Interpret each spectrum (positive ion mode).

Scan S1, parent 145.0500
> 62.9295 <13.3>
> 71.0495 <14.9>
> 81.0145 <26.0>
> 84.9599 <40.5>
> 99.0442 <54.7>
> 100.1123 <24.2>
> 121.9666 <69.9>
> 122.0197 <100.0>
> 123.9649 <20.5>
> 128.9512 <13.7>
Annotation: Ion formula probably C6H9O4+. Much of the strong signal is not assigned to this ion. Observed at 0.0 min.

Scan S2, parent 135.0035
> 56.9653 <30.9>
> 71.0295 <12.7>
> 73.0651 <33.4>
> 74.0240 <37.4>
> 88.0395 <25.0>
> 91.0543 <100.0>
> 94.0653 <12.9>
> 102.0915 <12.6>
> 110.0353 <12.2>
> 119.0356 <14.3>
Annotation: No annotation. Observed at 0.9 min.

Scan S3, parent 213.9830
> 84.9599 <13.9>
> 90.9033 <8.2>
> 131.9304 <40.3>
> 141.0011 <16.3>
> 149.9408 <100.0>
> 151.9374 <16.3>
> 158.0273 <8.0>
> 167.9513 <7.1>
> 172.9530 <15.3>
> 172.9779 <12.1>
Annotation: Reads as inorganic or metal-containing ion. Confidence 0.80. Observed at 1.1 min.

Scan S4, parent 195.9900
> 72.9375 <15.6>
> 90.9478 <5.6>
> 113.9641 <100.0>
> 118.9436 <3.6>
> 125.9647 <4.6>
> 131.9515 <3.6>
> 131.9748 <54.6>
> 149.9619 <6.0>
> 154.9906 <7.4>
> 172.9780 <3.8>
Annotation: Reads as inorganic or metal-containing ion. Confidence 0.80. Observed at 1.8 min.

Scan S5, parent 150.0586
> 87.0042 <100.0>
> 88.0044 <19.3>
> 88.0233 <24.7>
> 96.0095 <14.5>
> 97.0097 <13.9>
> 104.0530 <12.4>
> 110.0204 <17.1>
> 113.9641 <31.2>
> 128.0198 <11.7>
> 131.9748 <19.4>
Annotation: Ion formula probably C5H12NO2S+. Much of the strong signal is not assigned to this ion. Observed at 2.2 min.

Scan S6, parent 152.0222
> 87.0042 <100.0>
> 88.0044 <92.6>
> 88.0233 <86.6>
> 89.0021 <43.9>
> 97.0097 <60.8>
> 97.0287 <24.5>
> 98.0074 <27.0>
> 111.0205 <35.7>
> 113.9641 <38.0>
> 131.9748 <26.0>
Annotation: Unassigned. Observed at 2.3 min.

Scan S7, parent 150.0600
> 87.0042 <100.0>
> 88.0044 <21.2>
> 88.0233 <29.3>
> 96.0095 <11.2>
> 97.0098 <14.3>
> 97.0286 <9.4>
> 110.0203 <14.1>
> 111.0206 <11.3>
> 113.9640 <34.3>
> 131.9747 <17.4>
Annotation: Unknown. Observed at 2.6 min.

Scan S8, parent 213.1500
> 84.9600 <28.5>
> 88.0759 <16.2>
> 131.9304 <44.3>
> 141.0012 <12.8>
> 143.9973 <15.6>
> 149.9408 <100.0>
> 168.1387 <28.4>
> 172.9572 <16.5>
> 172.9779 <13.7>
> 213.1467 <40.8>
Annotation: Ion formula probably C12H21O3+. This spectrum alone may not be enough to confirm it. Much of the strong signal is not assigned to this ion. Observed at 3.4 min.

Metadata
Organism or sample type: Mus musculus
Instrument: Q Exactive
Study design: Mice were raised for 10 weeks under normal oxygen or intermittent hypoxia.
Material: aorta
Dataset: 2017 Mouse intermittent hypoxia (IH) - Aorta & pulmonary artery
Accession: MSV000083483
